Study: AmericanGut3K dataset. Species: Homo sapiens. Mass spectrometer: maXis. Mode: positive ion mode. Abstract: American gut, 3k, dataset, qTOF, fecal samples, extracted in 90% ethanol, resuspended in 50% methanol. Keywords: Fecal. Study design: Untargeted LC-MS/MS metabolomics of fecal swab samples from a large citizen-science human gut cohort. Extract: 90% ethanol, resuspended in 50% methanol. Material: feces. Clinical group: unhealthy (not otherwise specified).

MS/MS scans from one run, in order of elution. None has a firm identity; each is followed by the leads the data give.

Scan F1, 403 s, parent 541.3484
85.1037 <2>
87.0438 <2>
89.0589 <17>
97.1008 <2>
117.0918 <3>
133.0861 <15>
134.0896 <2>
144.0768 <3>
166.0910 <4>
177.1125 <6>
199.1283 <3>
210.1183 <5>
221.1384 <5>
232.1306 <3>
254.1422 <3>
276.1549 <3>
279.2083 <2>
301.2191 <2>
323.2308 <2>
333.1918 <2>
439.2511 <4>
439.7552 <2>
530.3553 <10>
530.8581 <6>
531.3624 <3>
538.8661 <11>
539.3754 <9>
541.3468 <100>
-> Low-mass fragments fit 144.0768 C5H10N3O2+, 133.0861 C6H13O3+, 97.1008 C7H13+, 87.0438 C4H7O2+.

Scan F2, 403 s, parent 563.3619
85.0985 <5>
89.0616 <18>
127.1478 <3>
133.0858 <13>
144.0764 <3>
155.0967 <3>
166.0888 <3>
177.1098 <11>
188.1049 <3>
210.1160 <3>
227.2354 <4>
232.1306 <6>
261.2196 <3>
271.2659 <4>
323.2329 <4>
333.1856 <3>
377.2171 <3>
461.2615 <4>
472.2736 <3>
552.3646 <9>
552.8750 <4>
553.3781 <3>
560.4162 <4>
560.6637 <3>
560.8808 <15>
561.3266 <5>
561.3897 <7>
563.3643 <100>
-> Low-mass fragments fit 144.0764 C5H10N3O2+, 133.0858 C6H13O3+, 127.1478 C9H19+.

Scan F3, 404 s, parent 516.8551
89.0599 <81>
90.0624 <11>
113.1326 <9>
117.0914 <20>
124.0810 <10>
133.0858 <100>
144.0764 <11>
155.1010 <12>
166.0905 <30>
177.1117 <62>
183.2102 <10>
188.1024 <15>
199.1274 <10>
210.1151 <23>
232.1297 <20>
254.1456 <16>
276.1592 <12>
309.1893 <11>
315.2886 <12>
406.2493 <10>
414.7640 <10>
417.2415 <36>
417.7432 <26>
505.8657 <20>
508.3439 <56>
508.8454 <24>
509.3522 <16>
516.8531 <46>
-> Low-mass fragments fit 144.0764 C5H10N3O2+, 133.0858 C6H13O3+, 117.0914 C6H13O2+, 113.1326 C8H17+, 89.0599 C4H9O2+.

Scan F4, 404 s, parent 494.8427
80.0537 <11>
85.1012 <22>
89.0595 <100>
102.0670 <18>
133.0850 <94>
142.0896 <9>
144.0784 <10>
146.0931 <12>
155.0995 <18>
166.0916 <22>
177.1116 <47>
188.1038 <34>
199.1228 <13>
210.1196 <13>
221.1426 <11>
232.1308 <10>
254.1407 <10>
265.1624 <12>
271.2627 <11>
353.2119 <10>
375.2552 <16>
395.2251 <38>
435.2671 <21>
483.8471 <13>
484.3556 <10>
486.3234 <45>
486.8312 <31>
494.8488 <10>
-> Low-mass fragments fit 89.0595 C4H9O2+, 85.1012 C6H13+.

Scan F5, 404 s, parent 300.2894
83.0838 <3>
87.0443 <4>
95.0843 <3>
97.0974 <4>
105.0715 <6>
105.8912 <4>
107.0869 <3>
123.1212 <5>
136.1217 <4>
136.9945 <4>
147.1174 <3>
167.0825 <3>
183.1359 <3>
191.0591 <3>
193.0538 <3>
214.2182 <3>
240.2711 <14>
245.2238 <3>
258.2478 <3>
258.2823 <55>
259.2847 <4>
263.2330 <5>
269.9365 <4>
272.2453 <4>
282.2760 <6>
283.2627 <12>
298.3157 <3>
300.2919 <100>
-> Neutral losses: NH3 to 283.2627. Low-mass fragments fit 87.0443 C4H7O2+.

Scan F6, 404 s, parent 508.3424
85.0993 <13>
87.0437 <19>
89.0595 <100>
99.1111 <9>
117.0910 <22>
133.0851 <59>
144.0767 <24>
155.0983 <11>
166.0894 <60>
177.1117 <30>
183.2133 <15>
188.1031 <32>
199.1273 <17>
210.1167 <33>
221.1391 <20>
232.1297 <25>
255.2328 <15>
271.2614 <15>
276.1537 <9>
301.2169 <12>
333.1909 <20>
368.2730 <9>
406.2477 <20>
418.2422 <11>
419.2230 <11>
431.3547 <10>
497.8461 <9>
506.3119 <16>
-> Low-mass fragments fit 144.0767 C5H10N3O2+, 117.0910 C6H13O2+, 89.0595 C4H9O2+, 87.0437 C4H7O2+.

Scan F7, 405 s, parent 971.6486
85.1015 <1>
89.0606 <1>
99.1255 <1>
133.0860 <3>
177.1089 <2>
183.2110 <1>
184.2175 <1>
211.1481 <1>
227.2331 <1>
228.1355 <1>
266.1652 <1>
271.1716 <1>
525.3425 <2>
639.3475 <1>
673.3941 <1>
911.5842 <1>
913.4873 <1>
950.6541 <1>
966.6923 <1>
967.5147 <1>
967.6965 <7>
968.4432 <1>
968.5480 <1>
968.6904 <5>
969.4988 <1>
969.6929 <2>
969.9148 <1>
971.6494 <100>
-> The ion is C47H96NaO18+. This ion alone may not settle the call.

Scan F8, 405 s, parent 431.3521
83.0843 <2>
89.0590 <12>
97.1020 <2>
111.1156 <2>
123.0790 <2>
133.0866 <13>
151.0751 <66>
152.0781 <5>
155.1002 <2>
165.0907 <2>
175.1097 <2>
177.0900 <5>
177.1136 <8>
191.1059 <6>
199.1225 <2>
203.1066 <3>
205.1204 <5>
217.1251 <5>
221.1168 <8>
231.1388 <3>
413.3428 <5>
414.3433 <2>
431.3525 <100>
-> Ion C28H47O3+, likely [M+H]+ of C28H46O3; structure open. Likely class: Prenol lipids.
Peaks:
- 151.0751: C9H11O2+
- 177.0900: C11H13O2+
- 191.1059: C12H15O2+
- 203.1066: C13H15O2+
- 221.1168: C13H17O3+
- 231.1388: C15H19O2+
- 413.3428: C28H45O2+
- 431.3525: precursor
Chance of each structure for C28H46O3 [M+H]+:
- Cc1c(O)cc2c(c1C)OC(C)(C(=O)CCC(C)CCCC(C)CCCC(C)C)CC2 (in silico): 8%
- Cc1c(O)cc2c(c1C)OC(C)(CCCC(C)CCCC(C)CCCC(C)C)CC2=O: 4%
- something else: 88%

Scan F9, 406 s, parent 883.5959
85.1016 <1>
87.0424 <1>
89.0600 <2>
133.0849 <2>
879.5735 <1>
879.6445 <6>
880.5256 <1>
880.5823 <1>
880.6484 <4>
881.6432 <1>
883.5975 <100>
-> Best ion formula, uncertain: C43H88NaO16+. This ion alone may not settle the call.

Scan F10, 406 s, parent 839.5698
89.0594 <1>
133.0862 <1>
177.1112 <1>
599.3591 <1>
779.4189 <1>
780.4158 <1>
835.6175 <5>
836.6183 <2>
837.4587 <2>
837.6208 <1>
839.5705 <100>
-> Best ion formula, uncertain: C41H84NaO15+. This ion alone may not settle the call.

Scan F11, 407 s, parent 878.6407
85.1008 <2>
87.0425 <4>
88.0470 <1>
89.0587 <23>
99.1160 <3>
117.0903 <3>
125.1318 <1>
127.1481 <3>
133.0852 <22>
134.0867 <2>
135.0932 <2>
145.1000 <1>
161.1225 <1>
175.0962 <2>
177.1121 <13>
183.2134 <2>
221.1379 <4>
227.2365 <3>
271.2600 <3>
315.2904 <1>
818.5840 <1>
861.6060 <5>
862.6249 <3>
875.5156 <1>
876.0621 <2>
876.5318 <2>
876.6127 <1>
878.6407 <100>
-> Ion C43H92NO16+, likely [M+NH4]+ of C43H88O16; structure open. A better scan would help confirm this.
Peaks:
- 85.1008: C6H13+
- 89.0587: C4H9O2+
- 99.1160: C7H15+
- 117.0903: C6H13O2+
- 125.1318: C9H17+
- 127.1481: C9H19+
- 133.0852: C6H13O3+
- 175.0962: C8H15O4+
- 177.1121: C8H17O4+
- 221.1379: C10H21O5+
- 227.2365: C15H31O+
- 315.2904: C19H39O3+
- 818.5840: C40H84NO15+
- 878.6407: precursor
Chance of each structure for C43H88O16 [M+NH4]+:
- CCCCCCCCCCCCCOCCOCCOCCOCCOCCOCCOCCOCCOCCOCCOCCOCCOCCOCCOCCO: 30%
- something else: 70%

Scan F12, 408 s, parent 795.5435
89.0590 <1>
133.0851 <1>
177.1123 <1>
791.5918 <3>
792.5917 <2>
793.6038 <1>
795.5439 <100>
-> The ion is C39H80NaO14+. This ion alone may not settle the call.

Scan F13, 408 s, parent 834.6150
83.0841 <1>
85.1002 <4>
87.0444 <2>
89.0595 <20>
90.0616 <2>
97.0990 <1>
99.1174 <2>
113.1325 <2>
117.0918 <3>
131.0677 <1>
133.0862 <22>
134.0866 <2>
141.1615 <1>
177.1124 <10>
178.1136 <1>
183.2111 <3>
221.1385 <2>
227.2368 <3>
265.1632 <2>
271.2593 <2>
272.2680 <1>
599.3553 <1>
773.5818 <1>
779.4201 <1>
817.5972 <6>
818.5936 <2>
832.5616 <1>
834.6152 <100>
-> [M+NH4]+ of C41H84O15; a weak lead is CCCCCCCCCCCCCOCCOCCOCCOCCOCCOCCOCCOCCOCCOCCOCCOCCOCCOCCO or something close to it. Likely class: Organooxygen compounds.
Peaks:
- 85.1002: C6H13+
- 87.0444: C4H7O2+
- 89.0595: C4H9O2+
- 99.1174: C7H15+
- 113.1325: C8H17+
- 117.0918: C6H13O2+
- 133.0862: C6H13O3+
- 177.1124: C8H17O4+
- 183.2111: C13H27+
- 221.1385: C10H21O5+
- 227.2368: C15H31O+
- 834.6152: precursor
Chance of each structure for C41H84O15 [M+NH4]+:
- CCCCCCCCCCCCCOCCOCCOCCOCCOCCOCCOCCOCCOCCOCCOCCOCCOCCOCCO: 37%
- CC(C)CCCCCCCCCCOCCOCCOCCOCCOCCOCCOCCOCCOCCOCCOCCOCCOCCOCCO: 5%
- something else: 58%

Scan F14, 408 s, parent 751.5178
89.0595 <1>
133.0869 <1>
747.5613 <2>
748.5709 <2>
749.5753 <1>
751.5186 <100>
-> Best ion formula, uncertain: C37H76NaO13+. This ion alone may not settle the call.

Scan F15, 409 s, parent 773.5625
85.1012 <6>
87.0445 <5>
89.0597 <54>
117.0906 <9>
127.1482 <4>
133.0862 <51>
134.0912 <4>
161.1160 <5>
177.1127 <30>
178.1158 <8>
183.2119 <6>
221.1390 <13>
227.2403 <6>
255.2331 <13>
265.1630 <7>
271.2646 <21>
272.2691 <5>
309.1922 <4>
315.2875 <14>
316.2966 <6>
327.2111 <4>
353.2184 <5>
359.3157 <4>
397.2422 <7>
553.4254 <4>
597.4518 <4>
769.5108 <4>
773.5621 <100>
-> Ion C39H81O14+, likely [M+H]+ of C39H80O14; structure open.
Peaks:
- 85.1012: C6H13+
- 87.0445: C4H7O2+
- 89.0597: C4H9O2+
- 117.0906: C6H13O2+
- 127.1482: C9H19+
- 133.0862: C6H13O3+
- 177.1127: C8H17O4+
- 221.1390: C10H21O5+
- 327.2111: C25H27+
- 359.3157: C21H43O4+
- 397.2422: C18H37O9+
- 773.5621: precursor
Chance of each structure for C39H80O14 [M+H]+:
- CCCCCCCCCCCCCOCCOCCOCCOCCOCCOCCOCCOCCOCCOCCOCCOCCOCCO: 38%
- something else: 62%

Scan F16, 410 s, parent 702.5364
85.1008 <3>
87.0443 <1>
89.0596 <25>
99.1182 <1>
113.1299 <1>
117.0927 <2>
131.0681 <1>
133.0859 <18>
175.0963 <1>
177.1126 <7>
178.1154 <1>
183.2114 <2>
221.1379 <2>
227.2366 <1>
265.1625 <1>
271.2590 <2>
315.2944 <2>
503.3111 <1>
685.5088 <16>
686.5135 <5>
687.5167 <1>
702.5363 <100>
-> [M+NH4]+ of C35H72O12; a weak lead is CCCCCCCCCCCCCOCCOCCOCCOCCOCCOCCOCCOCCOCCOCCOCCO or something close to it. Likely class: Organooxygen compounds.
Peaks:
- 85.1008: C6H13+
- 87.0443: C4H7O2+
- 89.0596: C4H9O2+
- 133.0859: C6H13O3+
- 177.1126: C8H17O4+
- 183.2114: C13H27+
- 221.1379: C10H21O5+
- 227.2366: C15H31O+
- 685.5088: C35H73O12+
- 702.5363: precursor
Chance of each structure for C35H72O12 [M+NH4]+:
- CCCCCCCCCCCCCOCCOCCOCCOCCOCCOCCOCCOCCOCCOCCOCCO: 41%
- CC(C)CCCCCCCCCCOCCOCCOCCOCCOCCOCCOCCOCCOCCOCCOCCO: 7%
- something else: 52%

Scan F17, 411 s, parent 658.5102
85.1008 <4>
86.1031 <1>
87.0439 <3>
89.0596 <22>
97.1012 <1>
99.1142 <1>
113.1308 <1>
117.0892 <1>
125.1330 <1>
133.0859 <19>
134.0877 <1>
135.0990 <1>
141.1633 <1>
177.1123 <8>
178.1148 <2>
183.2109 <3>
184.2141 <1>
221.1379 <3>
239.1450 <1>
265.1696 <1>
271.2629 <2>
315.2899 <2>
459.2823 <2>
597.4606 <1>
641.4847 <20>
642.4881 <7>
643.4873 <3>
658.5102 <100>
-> [M+NH4]+ of C33H68O11; a weak lead is C13-Alcohol-10-ethoxylate, CCCCCCCCCCCCCOCCOCCOCCOCCOCCOCCOCCOCCOCCOCCO or something close to it.
Peaks:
- 85.1008: C6H13+
- 87.0439: C4H7O2+
- 89.0596: C4H9O2+
- 133.0859: C6H13O3+
- 141.1633: C10H21+
- 177.1123: C8H17O4+
- 183.2109: C13H27+
- 221.1379: C10H21O5+
- 271.2629: C17H35O2+
- 315.2899: C19H39O3+
- 641.4847: C33H69O11+
- 658.5102: precursor
Chance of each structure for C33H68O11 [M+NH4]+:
- C13-Alcohol-10-ethoxylate, CCCCCCCCCCCCCOCCOCCOCCOCCOCCOCCOCCOCCOCCOCCO: 40%
- CC(C)CCCCCCCCCCOCCOCCOCCOCCOCCOCCOCCOCCOCCOCCO: 7%
- something else: 53%

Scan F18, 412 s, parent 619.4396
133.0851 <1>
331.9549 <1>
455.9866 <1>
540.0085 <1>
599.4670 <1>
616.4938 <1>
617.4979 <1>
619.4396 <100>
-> The ion is C31H64NaO10+. This ion alone may not settle the call.

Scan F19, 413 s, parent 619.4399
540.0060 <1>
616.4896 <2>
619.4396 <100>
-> The ion is C31H64NaO10+. This ion alone may not settle the call.
